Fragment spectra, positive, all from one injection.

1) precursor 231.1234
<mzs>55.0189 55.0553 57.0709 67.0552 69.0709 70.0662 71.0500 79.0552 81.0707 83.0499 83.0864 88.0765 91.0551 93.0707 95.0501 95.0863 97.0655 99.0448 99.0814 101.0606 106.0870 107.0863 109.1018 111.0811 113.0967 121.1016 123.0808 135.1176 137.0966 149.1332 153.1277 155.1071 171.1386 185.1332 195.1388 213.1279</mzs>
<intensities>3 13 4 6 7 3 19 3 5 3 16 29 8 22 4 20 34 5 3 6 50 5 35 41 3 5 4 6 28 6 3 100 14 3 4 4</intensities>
<annotation>"" "C4H7+" "" "C5H7+" "C5H9+" "" "C4H7O+" "" "C6H9+" "" "C6H11+" "" "C7H7+" "C7H9+" "" "C7H11+" "C6H9O+" "C5H7O2+" "" "C5H9O2+" "" "C8H11+" "C8H13+" "C7H11O+" "" "C9H13+" "" "C10H15+" "C9H13O+" "" "" "C9H15O2+" "" "" "" ""</annotation>
Call: Best ion formula, uncertain: C11H19O5+. RT = 14.2 min

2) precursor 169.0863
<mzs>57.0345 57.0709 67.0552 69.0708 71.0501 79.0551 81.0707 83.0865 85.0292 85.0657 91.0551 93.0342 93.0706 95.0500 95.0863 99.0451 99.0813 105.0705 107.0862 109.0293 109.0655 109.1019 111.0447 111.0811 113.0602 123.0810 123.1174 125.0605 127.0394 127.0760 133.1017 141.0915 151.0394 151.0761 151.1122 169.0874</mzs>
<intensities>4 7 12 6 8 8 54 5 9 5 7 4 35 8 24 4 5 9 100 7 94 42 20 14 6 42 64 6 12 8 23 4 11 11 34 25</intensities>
<annotation>"C3H5O+" "C4H9+" "C5H7+" "C5H9+" "C4H7O+" "C6H7+" "C6H9+" "C6H11+" "C4H5O2+" "C5H9O+" "C7H7+" "C6H5O+" "C7H9+" "C6H7O+" "C7H11+" "C5H7O2+" "C6H11O+" "C8H9+" "C8H11+" "C6H5O2+" "C7H9O+" "" "C6H7O2+" "C7H11O+" "C6H9O2+" "C8H11O+" "" "C7H9O2+" "C6H7O3+" "C7H11O2+" "" "" "" "C9H11O2+" "" "C9H13O3+ (precursor)"</annotation>
Call: C9H13O3+; most likely C9H12O3 as [M+H]+. No structure assigned. RT = 14.1 min

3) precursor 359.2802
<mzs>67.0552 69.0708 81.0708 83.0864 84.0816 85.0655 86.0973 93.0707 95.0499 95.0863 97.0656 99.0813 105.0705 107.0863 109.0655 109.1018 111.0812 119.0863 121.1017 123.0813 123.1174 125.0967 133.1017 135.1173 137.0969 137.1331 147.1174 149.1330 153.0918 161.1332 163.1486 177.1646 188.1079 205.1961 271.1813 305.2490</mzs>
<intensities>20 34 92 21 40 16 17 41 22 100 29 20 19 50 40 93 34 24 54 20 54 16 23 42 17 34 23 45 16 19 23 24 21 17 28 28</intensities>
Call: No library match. No formula scored well. Losses from the precursor: 3 H2O to 305.2490. Low-mass fragments fit 149.1330 C11H17+, 147.1174 C11H15+, 137.1331 C10H17+, 137.0969 C9H13O+, 135.1173 C10H15+, 133.1017 C10H13+, 125.0967 C8H13O+, 123.1174 C9H15+, 123.0813 C8H11O+, 121.1017 C9H13+, 119.0863 C9H11+, 111.0812 C7H11O+, 109.1018 C8H13+, 109.0655 C7H9O+, 107.0863 C8H11+, 105.0705 C8H9+, 99.0813 C6H11O+, 97.0656 C6H9O+, 95.0863 C7H11+, 95.0499 C6H7O+, 93.0707 C7H9+, 86.0973 C5H12N+, 85.0655 C5H9O+, 84.0816 C5H10N+, 83.0864 C6H11+, 81.0708 C6H9+, 69.0708 C5H9+, 67.0552 C5H7+. Often a marker: 86.0973 (leucine or isoleucine immonium), 84.0816 (lysine or pipecolate immonium); isomers are possible. RT = 14.5 min

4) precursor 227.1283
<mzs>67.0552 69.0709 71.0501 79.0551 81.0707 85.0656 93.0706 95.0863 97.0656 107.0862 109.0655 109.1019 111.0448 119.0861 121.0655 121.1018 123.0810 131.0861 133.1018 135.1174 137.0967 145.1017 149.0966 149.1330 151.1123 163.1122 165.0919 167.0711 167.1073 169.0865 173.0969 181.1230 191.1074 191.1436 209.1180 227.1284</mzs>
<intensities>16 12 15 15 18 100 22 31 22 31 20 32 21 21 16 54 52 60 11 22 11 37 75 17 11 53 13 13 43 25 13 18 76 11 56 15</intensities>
<annotation>"C5H7+" "C5H9+" "C4H7O+" "C6H7+" "C6H9+" "C5H9O+" "C7H9+" "C7H11+" "C6H9O+" "C8H11+" "C7H9O+" "C8H13+" "C6H7O2+" "C9H11+" "C8H9O+" "C9H13+" "C8H11O+" "C10H11+" "C10H13+" "C10H15+" "C9H13O+" "C11H13+" "C10H13O+" "C11H17+" "C10H15O+" "C11H15O+" "C10H13O2+" "C9H11O3+" "C10H15O2+" "C9H13O3+" "C12H13O+" "C11H17O2+" "C12H15O2+" "" "C12H17O3+" "C12H19O4+ (precursor)"</annotation>
Call: [M+H]+ of C12H18O4; probably 12-hydroxyjasmonic acid, O=C(O)CC1CCC(=O)C1CC=CCCO or a near isomer. Likely class: Fatty Acyls. RT = 14.2 min.
Possible structures for C12H18O4 [M+H]+ (probability): 12-hydroxyjasmonic acid, O=C(O)CC1CCC(=O)C1CC=CCCO, p=0.42; 5-[2-(5-acetyloxolan-2-yl)ethyl]oxolan-2-one, CC(=O)C1CCC(CCC2CCC(=O)O2)O1, p=0.03; other, p=0.55

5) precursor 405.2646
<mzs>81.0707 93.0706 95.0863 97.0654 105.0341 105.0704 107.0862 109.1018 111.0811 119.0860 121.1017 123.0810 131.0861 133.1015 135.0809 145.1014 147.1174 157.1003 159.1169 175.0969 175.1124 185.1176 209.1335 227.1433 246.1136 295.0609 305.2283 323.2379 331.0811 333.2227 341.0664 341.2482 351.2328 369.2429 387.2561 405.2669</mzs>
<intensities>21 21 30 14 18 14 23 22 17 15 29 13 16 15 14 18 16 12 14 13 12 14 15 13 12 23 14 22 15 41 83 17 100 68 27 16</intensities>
<annotation>"C6H9+" "C7H9+" "C7H11+" "C6H9O+" "C7H5O+" "C8H9+" "C8H11+" "C8H13+" "C7H11O+" "C9H11+" "C9H13+" "C8H11O+" "C10H11+" "C10H13+" "C9H11O+" "C11H13+" "C11H15+" "" "C12H15+" "C8H15O4+" "C12H15O+" "C10H17O3+" "C16H17+" "C16H19O+" "" "" "C23H29+" "C23H31O+" "" "C24H29O+" "" "C23H33O2+" "C24H31O2+" "C24H33O3+" "C24H35O4+" "C24H37O5+ (precursor)"</annotation>
Call: C24H37O5+; most likely C24H36O5 as [M+H]+. No structure assigned. Likely class: Steroids and steroid derivatives. RT = 14.1 min.
Possible structures for C24H36O5 [M+H]+ (probability): 6,7-diketolithocholic acid, CC(CCC(=O)O)C1CCC2C3C(=O)C(=O)C4CC(O)CCC4(C)C3CCC12C, p=0.05; 3alpha-Hydroxy-1,7-dioxo-5beta-cholan-24-oic Acid, CC(CCC(=O)O)C1CCC2C3C(=O)CC4CC(O)CC(=O)C4(C)C3CCC12C, p=0.04; 2beta,3beta-Dihydroxy-6-oxo-5alpha-chol-7-en-24-oic acid, CC(CCC(=O)O)C1CCC2C3=CC(=O)C4CC(O)C(O)CC4(C)C3CCC21C, p=0.04; other, p=0.87

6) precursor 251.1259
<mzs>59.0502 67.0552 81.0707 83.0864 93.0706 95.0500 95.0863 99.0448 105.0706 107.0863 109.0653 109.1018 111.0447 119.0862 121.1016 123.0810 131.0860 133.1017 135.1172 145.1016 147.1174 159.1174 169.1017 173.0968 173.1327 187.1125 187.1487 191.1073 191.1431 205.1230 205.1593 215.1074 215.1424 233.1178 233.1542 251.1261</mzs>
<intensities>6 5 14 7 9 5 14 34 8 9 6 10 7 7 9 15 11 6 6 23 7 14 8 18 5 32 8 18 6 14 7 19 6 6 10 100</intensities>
<annotation>"C3H7O+" "C5H7+" "C6H9+" "C6H11+" "C7H9+" "C6H7O+" "C7H11+" "C5H7O2+" "C8H9+" "C8H11+" "C7H9O+" "C8H13+" "C6H7O2+" "C9H11+" "C9H13+" "C8H11O+" "C10H11+" "C10H13+" "C10H15+" "C11H13+" "C11H15+" "C12H15+" "" "C12H13O+" "" "" "" "C12H15O2+" "" "" "" "" "" "" "" "C12H20NaO4+ (precursor)"</annotation>
Call: C12H20NaO4+; most likely C12H20O4 as [M+Na]+. No structure assigned. RT = 14.7 min

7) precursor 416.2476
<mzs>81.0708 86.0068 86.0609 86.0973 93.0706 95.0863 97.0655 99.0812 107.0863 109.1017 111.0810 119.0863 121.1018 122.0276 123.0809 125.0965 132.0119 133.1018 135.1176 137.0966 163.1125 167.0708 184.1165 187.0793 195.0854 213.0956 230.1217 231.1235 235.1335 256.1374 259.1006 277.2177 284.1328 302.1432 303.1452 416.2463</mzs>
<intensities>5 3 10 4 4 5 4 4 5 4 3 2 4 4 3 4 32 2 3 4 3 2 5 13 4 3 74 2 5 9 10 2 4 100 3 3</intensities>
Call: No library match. Formula candidates: C21H38NO5S+, score 0.86. If right, neutral C21H37NO5S, [M+H]+. Under C21H38NO5S+: peaks explained: 302.1432 C14H24NO4S+, 284.1328 C14H22NO3S+, 259.1006 C12H19O4S+, 256.1374 C13H22NO2S+, 235.1335 C14H19O3+, 230.1217 C11H20NO2S+, 187.0793 C9H15O2S+, 184.1165 C10H18NS+, 132.0119 C4H6NO2S+, 121.1018 C9H13+, 109.1017 C8H13+, 107.0863 C8H11+, 99.0812 C6H11O+, 97.0655 C6H9O+, 95.0863 C7H11+, 86.0609 C4H8NO+, 81.0708 C6H9+. RT = 14.5 min

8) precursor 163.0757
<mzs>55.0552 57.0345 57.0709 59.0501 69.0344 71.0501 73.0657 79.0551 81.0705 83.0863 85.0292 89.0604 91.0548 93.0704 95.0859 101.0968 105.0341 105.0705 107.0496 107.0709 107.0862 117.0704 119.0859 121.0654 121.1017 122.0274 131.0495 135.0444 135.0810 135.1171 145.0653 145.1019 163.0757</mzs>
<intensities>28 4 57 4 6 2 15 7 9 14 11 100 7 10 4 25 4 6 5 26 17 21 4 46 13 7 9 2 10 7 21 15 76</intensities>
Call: The ion is C10H11O2+. RT = 14.1 min

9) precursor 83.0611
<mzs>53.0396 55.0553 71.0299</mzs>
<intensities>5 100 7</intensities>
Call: C4H7N2+; most likely C4H6N2 as [M+H]+. No structure assigned. RT = 14.5 min

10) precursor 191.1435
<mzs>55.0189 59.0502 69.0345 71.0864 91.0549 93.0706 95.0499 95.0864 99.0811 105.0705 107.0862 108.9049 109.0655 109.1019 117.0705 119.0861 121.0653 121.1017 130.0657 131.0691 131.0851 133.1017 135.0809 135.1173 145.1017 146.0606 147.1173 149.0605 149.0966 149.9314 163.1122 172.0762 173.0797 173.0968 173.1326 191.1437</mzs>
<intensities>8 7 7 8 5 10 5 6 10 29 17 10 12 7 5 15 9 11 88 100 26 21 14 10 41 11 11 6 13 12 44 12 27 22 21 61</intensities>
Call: Best ion formula, uncertain: C13H19O+. RT = 14.5 min

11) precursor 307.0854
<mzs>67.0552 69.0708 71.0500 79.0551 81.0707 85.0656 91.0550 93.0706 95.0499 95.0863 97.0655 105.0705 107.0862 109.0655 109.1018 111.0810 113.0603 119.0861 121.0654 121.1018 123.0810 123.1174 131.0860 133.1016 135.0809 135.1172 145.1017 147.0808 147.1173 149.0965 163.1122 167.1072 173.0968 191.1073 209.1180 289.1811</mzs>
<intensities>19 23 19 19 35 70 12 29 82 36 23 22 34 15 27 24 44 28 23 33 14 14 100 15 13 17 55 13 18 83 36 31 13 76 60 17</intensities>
<annotation>"C5H7+" "C5H9+" "C4H7O+" "C6H7+" "C6H9+" "C5H9O+" "C7H7+" "C7H9+" "C6H7O+" "C7H11+" "C6H9O+" "C8H9+" "C8H11+" "C7H9O+" "C8H13+" "C7H11O+" "C6H9O2+" "C9H11+" "C8H9O+" "C9H13+" "C8H11O+" "C9H15+" "C10H11+" "C10H13+" "C9H11O+" "C10H15+" "C11H13+" "C10H11O+" "C11H15+" "C10H13O+" "C11H15O+" "C10H15O2+" "" "" "C12H17O3+" ""</annotation>
Call: Best ion formula, uncertain: C12H19O7S+. RT = 14.5 min.
Possible structures for C12H18O7S [M+H]+ (probability): Sulfo jasmonate, O=C(O)CC1CCC(=O)C1CC=CCCOS(=O)(=O)O, p=0.24; CC(C=CCC1C(=O)CCC1CC(=O)O)OS(=O)(=O)O, p=0.06; other, p=0.70

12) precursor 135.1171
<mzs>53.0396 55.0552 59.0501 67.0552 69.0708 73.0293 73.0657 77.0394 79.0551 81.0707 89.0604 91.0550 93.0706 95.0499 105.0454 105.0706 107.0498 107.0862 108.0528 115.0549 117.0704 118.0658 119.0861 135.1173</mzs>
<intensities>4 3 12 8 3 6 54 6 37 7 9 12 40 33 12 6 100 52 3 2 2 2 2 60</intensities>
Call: The ion is C10H15+. RT = 14.6 min

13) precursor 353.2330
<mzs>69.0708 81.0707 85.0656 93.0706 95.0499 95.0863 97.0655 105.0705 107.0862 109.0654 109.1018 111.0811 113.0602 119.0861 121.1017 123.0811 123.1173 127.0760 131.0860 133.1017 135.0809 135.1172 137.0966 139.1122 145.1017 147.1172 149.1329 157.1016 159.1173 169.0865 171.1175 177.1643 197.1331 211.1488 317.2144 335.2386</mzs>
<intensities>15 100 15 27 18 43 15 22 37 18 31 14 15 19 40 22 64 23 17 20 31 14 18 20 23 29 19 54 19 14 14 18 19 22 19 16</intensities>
<annotation>"C5H9+" "C6H9+" "C5H9O+" "C7H9+" "C6H7O+" "C7H11+" "C6H9O+" "C8H9+" "C8H11+" "C7H9O+" "C8H13+" "C7H11O+" "C6H9O2+" "C9H11+" "C9H13+" "C8H11O+" "C9H15+" "C7H11O2+" "C10H11+" "C10H13+" "C9H11O+" "C10H15+" "C9H13O+" "C9H15O+" "C11H13+" "C11H15+" "C11H17+" "C12H13+" "C12H15+" "C9H13O3+" "C13H15+" "C13H21+" "" "" "C20H29O3+" ""</annotation>
Call: C20H33O5+; most likely C20H32O5 as [M+H]+. No structure assigned. RT = 14.7 min

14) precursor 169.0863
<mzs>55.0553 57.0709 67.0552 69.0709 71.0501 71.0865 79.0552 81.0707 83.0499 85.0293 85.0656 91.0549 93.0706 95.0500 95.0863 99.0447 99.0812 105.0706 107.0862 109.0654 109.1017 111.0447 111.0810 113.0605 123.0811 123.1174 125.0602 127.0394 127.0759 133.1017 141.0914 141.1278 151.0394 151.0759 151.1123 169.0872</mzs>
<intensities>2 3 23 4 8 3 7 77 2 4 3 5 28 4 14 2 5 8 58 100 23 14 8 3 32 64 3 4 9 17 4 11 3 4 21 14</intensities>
<annotation>"" "" "C5H7+" "" "C4H7O+" "" "C6H7+" "C6H9+" "" "" "" "C7H7+" "C7H9+" "C6H7O+" "C7H11+" "" "C6H11O+" "C8H9+" "C8H11+" "C7H9O+" "" "C6H7O2+" "C7H11O+" "" "C8H11O+" "" "" "" "C7H11O2+" "" "C8H13O2+" "" "" "C9H11O2+" "" "C9H13O3+ (precursor)"</annotation>
Call: C9H13O3+; most likely C9H12O3 as [M+H]+. No structure assigned. RT = 14.6 min

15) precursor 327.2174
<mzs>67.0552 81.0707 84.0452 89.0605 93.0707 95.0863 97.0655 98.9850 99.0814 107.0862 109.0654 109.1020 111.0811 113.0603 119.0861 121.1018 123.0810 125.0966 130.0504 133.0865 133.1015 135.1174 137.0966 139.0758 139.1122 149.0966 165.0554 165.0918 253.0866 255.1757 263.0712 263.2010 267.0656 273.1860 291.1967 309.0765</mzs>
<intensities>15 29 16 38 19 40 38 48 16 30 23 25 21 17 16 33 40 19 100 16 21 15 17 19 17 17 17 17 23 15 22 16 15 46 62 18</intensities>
<annotation>"C5H7+" "C6H9+" "" "" "C7H9+" "C7H11+" "C6H9O+" "" "C6H11O+" "C8H11+" "C7H9O+" "C8H13+" "C7H11O+" "C6H9O2+" "C9H11+" "C9H13+" "C8H11O+" "C8H13O+" "" "" "C10H13+" "C10H15+" "C9H13O+" "C8H11O2+" "C9H15O+" "C10H13O+" "C9H9O3+" "C10H13O2+" "" "C18H23O+" "" "C17H27O2+" "" "C18H25O2+" "C18H27O3+" ""</annotation>
Call: Best ion formula, uncertain: C18H31O5+. RT = 14.6 min

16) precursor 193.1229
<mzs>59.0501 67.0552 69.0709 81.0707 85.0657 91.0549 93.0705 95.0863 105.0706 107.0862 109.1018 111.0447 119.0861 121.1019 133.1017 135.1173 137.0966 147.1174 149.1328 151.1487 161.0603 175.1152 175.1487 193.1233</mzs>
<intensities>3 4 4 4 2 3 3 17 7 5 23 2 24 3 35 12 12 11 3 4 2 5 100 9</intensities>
<annotation>"" "" "" "" "" "" "" "C7H11+" "C8H9+" "C8H11+" "C8H13+" "" "C9H11+" "" "C10H13+" "C10H15+" "C9H13O+" "C11H15+" "" "" "" "" "" "C12H17O2+ (precursor)"</annotation>
Call: The ion is C12H17O2+. RT = 14.2 min

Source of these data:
Source: Mus musculus
Mass spectrometer: Q-Exactive
Study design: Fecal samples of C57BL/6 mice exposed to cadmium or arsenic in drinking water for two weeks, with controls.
This injection: method: nanoLC Q-Exactive positive DDA; time: 2 weeks exposure; material: feces; strain: C57BL/6; medium: drinking water
Study: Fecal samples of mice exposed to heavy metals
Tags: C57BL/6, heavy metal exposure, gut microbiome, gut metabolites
